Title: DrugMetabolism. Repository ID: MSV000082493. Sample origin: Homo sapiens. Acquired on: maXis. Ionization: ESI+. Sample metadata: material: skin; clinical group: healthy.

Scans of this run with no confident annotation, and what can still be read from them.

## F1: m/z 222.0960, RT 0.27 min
98.9722 (3%)
126.0527 (15%) "C6H8NO2+ loss of C2H8O4"
126.1251 (4%)
130.0463 (5%)
138.0526 (100%)
140.0513 (4%)
141.0100 (4%)
144.0636 (23%) "C6H10NO3+ loss of C2H6O3"
145.0612 (4%)
147.0296 (4%)
148.0497 (3%)
161.0300 (4%)
168.0625 (50%)
177.0475 (4%)
186.0762 (55%) "C8H12NO4+ loss of 2 H2O"
187.0824 (9%)
190.0660 (7%)
191.0366 (4%)
193.0321 (3%)
203.1109 (4%)
204.0853 (57%) "C8H14NO5+ loss of H2O"
209.0354 (4%)
Tentatively N-acetylglucosamine, CC(=O)NC1C(O)OC(CO)C(O)C1O or a related isomer (C8H15NO6, [M+H]+).

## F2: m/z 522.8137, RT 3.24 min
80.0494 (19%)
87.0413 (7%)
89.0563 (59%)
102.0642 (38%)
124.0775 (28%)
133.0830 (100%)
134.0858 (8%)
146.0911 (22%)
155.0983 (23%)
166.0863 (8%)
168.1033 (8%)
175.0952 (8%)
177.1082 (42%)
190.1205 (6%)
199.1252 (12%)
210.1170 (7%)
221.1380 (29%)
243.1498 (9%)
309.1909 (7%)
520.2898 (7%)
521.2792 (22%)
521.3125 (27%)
Low-mass fragments fit 102.0642 C3H8N3O+, 80.0494 C5H6N+.

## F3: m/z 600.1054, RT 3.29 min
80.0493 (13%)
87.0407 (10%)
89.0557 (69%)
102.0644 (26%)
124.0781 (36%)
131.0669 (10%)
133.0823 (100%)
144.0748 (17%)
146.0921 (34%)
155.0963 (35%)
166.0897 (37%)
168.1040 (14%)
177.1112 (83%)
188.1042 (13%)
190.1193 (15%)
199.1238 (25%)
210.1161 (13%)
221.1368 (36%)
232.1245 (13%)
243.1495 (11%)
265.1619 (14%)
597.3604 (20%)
Low-mass fragments fit 144.0748 C5H10N3O2+, 102.0644 C3H8N3O+, 80.0493 C5H6N+.

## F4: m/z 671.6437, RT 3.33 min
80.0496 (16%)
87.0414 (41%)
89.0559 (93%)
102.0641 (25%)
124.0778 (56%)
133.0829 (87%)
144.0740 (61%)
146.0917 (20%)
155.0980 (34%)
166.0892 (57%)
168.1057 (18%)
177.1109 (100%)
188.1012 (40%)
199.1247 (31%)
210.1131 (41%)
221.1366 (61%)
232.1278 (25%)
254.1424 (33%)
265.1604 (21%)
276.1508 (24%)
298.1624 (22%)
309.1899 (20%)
Low-mass fragments fit 102.0641 C3H8N3O+, 80.0496 C5H6N+.

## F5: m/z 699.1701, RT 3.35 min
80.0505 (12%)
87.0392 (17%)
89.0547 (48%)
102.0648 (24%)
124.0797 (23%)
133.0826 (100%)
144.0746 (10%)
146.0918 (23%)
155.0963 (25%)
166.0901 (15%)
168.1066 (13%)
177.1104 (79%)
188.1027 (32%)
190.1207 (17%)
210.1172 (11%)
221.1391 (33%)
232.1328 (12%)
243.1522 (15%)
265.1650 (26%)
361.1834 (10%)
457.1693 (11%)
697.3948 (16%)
Low-mass fragments fit 144.0746 C5H10N3O2+, 80.0505 C5H6N+.

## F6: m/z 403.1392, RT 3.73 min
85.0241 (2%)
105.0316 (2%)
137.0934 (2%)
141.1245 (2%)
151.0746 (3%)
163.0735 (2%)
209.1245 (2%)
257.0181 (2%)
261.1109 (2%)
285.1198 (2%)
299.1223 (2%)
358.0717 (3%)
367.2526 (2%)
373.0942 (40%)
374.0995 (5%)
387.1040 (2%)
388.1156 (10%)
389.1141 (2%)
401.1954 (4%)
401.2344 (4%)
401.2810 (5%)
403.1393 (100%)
Likely formula C21H22O8 ([M+H]+, ion C21H23O8+).

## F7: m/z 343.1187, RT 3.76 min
81.0253 (5%)
109.0588 (5%)
123.0788 (9%) "C8H11O+"
137.0214 (6%) "C7H5O3+"
139.0829 (6%)
149.0591 (6%) "C9H9O2+ loss of C10H10O4"
163.0736 (54%) "C10H11O2+ loss of C9H8O4"
163.1093 (6%) "C11H15O+ loss of C8H4O5"
164.0804 (6%)
183.1001 (6%)
209.1542 (6%)
240.2342 (10%)
275.0392 (5%)
281.1119 (7%)
285.0675 (7%)
299.0911 (8%) "C17H15O5+ loss of C2H4O"
307.1923 (6%)
310.0872 (6%)
313.0690 (18%) "C17H13O6+ loss of C2H6"
327.0876 (9%) "C18H15O6+ loss of CH4"
333.1443 (7%)
343.1177 (100%) "C19H19O6+ (precursor)"
Tentative composition C19H19O6+.

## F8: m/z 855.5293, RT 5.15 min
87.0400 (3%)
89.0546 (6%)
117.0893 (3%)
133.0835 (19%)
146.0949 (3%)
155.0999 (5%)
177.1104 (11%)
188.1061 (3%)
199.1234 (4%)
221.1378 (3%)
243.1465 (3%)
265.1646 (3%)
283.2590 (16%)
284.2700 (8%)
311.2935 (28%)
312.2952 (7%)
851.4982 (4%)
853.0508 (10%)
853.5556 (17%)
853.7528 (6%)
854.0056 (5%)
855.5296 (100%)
Tentative composition C48H81KO8P+. This ion alone may not settle the call.

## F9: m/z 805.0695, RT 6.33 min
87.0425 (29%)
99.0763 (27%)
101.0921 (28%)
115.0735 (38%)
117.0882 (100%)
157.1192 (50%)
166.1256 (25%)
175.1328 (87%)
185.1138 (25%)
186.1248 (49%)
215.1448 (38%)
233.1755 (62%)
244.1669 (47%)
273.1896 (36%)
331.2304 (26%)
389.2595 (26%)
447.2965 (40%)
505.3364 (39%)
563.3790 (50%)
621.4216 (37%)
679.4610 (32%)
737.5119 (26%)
Low-mass fragments fit 87.0425 C4H7O2+.

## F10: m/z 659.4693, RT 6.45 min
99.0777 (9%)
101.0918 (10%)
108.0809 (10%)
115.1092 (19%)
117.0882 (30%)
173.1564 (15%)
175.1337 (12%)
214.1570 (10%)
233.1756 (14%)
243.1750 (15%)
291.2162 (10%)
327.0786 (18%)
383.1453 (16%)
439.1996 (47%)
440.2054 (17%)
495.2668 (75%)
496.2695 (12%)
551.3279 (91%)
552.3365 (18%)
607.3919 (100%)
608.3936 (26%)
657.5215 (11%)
Low-mass fragments fit 108.0809 C7H10N+.

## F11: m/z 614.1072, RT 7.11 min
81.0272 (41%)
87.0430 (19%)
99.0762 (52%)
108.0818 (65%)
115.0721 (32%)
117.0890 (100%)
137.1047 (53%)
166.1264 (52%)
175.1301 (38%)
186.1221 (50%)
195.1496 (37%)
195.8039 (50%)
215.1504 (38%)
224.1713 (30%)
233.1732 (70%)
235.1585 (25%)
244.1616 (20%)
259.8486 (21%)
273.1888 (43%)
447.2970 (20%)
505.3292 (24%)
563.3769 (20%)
Low-mass fragments fit 108.0818 C7H10N+, 87.0430 C4H7O2+.
